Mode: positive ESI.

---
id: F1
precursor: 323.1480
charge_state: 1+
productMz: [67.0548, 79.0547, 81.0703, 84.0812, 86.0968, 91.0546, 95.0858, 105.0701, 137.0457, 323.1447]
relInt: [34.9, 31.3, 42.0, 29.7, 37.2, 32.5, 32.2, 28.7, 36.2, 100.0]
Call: Small ions: 105.0701 C8H9+, 95.0858 C7H11+, 91.0546 C7H7+, 86.0968 C5H12N+, 84.0812 C5H10N+, 81.0703 C6H9+, 79.0547 C6H7+, 67.0548 C5H7+. Often a marker: 91.0546 (benzyl or tropylium), 86.0968 (leucine or isoleucine immonium), 84.0812 (lysine or pipecolate immonium); isomers are possible. No confident formula. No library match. RT 2.4 min.

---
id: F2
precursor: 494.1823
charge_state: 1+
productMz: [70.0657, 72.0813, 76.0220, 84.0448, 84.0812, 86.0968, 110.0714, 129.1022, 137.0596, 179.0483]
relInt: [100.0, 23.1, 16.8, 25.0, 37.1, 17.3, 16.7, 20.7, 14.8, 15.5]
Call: Small ions: 110.0714 C5H8N3+, 86.0968 C5H12N+, 84.0812 C5H10N+, 84.0448 C4H6NO+, 72.0813 C4H10N+, 70.0657 C4H8N+. Often a marker: 110.0714 (histidine immonium), 86.0968 (leucine or isoleucine immonium), 84.0812 (lysine or pipecolate immonium); isomers are possible. No confident formula. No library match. RT 2.1 min.

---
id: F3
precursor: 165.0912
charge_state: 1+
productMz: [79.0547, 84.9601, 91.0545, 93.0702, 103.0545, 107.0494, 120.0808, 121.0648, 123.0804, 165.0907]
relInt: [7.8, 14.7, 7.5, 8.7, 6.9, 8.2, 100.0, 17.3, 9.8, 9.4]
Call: Small ions: 120.0808 C8H10N+, 107.0494 C7H7O+, 103.0545 C8H7+, 93.0702 C7H9+, 91.0545 C7H7+, 79.0547 C6H7+. Often a marker: 120.0808 (phenylalanine immonium); isomers are possible. No confident formula. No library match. RT 2.6 min.

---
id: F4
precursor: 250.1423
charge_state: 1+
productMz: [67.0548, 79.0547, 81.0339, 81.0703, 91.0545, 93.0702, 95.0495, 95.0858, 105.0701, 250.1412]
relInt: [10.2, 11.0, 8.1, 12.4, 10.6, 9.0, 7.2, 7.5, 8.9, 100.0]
assignment: ["C5H7+", "C6H7+", "C5H5O+", "C6H9+", "C7H7+", "C7H9+", "C6H7O+", "C7H11+", "C8H9+", "C12H21NNaO3+ precursor"]
Call: Ion formula probably C12H21NNaO3+. Another ion of the same compound would help confirm this. RT 2.4 min.

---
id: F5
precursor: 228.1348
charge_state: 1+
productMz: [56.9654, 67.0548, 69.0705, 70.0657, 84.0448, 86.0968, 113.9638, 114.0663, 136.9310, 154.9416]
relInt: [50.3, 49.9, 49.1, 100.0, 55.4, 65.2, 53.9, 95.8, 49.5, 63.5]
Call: Small ions: 114.0663 C4H8N3O+, 86.0968 C5H12N+, 84.0448 C4H6NO+, 70.0657 C4H8N+, 69.0705 C5H9+, 67.0548 C5H7+. Often a marker: 86.0968 (leucine or isoleucine immonium), 84.0448 (glutamate or glutamine fragment), 70.0657 (proline immonium); isomers are possible. Candidate ion formulas, none certain: C10H18N3O3+ (score 0.12, explains 70%). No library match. RT 1.6 min.

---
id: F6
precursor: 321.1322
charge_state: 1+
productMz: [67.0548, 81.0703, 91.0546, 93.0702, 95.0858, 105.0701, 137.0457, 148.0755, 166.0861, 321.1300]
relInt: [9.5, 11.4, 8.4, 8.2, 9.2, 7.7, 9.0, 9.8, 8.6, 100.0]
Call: Small ions: 105.0701 C8H9+, 95.0858 C7H11+, 93.0702 C7H9+, 91.0546 C7H7+, 81.0703 C6H9+, 67.0548 C5H7+. Often a marker: 91.0546 (benzyl or tropylium); isomers are possible. No confident formula. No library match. RT 2.4 min.

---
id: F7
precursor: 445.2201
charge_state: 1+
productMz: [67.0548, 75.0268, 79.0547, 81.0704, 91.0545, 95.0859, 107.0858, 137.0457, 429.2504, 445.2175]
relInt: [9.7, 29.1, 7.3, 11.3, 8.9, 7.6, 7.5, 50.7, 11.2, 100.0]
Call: Small ions: 107.0858 C8H11+, 95.0859 C7H11+, 91.0545 C7H7+, 81.0704 C6H9+, 79.0547 C6H7+, 67.0548 C5H7+. Often a marker: 91.0545 (benzyl or tropylium); isomers are possible. No confident formula. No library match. RT 2.7 min.

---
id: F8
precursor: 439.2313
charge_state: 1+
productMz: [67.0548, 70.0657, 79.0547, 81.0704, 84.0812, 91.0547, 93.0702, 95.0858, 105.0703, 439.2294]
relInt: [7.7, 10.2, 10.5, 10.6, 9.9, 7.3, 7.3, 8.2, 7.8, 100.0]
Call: Small ions: 105.0703 C8H9+, 95.0858 C7H11+, 93.0702 C7H9+, 91.0547 C7H7+, 84.0812 C5H10N+, 81.0704 C6H9+, 79.0547 C6H7+, 70.0657 C4H8N+, 67.0548 C5H7+. Often a marker: 91.0547 (benzyl or tropylium), 84.0812 (lysine or pipecolate immonium), 70.0657 (proline immonium); isomers are possible. No confident formula. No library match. RT 2.6 min.

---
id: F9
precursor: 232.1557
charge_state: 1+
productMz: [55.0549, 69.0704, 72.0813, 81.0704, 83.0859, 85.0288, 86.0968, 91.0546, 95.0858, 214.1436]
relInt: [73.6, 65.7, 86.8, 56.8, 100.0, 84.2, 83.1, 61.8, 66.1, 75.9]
assignment: ["C4H7+", "C5H9+", "C4H10N+", "C6H9+", "C6H11+", "C4H5O2+", "C5H12N+", "C7H7+", "C7H11+", "C11H20NO3+ loss of H2O"]
Call: Ion formula probably C11H22NO4+. A better scan would help confirm this. RT 2.3 min.

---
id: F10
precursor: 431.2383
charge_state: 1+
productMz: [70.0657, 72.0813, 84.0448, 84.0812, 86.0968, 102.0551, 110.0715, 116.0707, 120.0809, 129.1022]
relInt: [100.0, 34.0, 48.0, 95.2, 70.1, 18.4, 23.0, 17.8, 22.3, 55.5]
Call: Small ions: 120.0809 C8H10N+, 116.0707 C5H10NO2+, 110.0715 C5H8N3+, 102.0551 C4H8NO2+, 86.0968 C5H12N+, 84.0812 C5H10N+, 84.0448 C4H6NO+, 72.0813 C4H10N+, 70.0657 C4H8N+. Often a marker: 120.0809 (phenylalanine immonium), 110.0715 (histidine immonium), 86.0968 (leucine or isoleucine immonium); isomers are possible. Candidate ion formulas, none certain: C19H32N6NaO4+ (score 0.44, explains 97%). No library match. RT 0.5 min.

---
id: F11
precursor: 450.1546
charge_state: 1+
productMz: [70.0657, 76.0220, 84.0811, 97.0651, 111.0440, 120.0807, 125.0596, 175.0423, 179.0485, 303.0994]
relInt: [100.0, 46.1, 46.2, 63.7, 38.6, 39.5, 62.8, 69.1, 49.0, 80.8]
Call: Small ions: 120.0807 C8H10N+, 97.0651 C6H9O+, 84.0811 C5H10N+, 70.0657 C4H8N+. Often a marker: 120.0807 (phenylalanine immonium), 84.0811 (lysine or pipecolate immonium), 70.0657 (proline immonium); isomers are possible. Candidate ion formulas, none certain: C17H28N3O9S+ (score 0.22, explains 100%). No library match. RT 1.3 min.

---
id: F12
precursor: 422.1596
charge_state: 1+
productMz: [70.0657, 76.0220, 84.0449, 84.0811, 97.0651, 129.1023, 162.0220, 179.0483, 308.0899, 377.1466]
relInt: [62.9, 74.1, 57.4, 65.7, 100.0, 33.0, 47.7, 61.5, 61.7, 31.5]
assignment: ["C4H8N+", "C2H6NS+", "C4H6NO+", "C5H10N+", "C6H9O+", "C6H13N2O+", "C5H8NO3S+", null, "C13H14N3O6+", null]
Call: Likely formula C16H27N3O8S ([M+H]+, ion C16H28N3O8S+). RT 0.9 min.
Chance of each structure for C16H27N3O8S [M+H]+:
  CCC(O)C(CC=O)SCC(NC(=O)CCC(N)C(=O)O)C(=O)NCC(=O)O (in silico) 0.13
  none of these 0.87

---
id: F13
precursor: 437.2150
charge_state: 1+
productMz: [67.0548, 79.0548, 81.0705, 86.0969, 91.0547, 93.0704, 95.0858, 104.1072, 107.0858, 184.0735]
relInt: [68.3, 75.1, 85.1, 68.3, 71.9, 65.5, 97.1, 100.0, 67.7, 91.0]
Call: Small ions: 107.0858 C8H11+, 104.1072 C5H14NO+, 95.0858 C7H11+, 93.0704 C7H9+, 91.0547 C7H7+, 86.0969 C5H12N+, 81.0705 C6H9+, 79.0548 C6H7+, 67.0548 C5H7+. Often a marker: 104.1072 (choline), 91.0547 (benzyl or tropylium); isomers are possible. No confident formula. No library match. RT 2.7 min.

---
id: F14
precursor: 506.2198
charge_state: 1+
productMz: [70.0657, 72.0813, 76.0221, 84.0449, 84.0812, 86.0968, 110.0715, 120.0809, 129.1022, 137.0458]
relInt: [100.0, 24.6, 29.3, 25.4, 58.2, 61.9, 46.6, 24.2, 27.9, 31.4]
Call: Small ions: 120.0809 C8H10N+, 110.0715 C5H8N3+, 86.0968 C5H12N+, 84.0812 C5H10N+, 84.0449 C4H6NO+, 72.0813 C4H10N+, 70.0657 C4H8N+. Often a marker: 120.0809 (phenylalanine immonium), 110.0715 (histidine immonium), 84.0812 (lysine or pipecolate immonium); isomers are possible. No confident formula. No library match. RT 2.4 min.

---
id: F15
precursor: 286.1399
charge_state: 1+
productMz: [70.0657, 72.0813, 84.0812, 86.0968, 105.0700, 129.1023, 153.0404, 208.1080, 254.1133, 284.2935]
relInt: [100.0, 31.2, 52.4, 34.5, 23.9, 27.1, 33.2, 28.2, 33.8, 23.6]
assignment: ["C4H8N+", "C4H10N+", "C5H10N+", "C5H12N+", "C8H9+", "C6H13N2O+", null, "C10H14N3O2+ loss of C2H6O3", "C11H16N3O4+ loss of CH4O", null]
Call: Ion formula probably C12H20N3O5+. RT 0.7 min.

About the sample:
Species: Mus musculus
Acquired on: Q Exactive Plus
Study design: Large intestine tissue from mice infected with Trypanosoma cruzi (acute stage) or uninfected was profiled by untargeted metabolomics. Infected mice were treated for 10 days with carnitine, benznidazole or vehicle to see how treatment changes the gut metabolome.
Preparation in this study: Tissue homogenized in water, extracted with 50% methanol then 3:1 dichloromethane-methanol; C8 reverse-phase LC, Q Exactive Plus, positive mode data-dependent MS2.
Intestine segment position: C
Material: large intestine tissue
Time: 10 days of treatment
Treatment: benznidazole
Health: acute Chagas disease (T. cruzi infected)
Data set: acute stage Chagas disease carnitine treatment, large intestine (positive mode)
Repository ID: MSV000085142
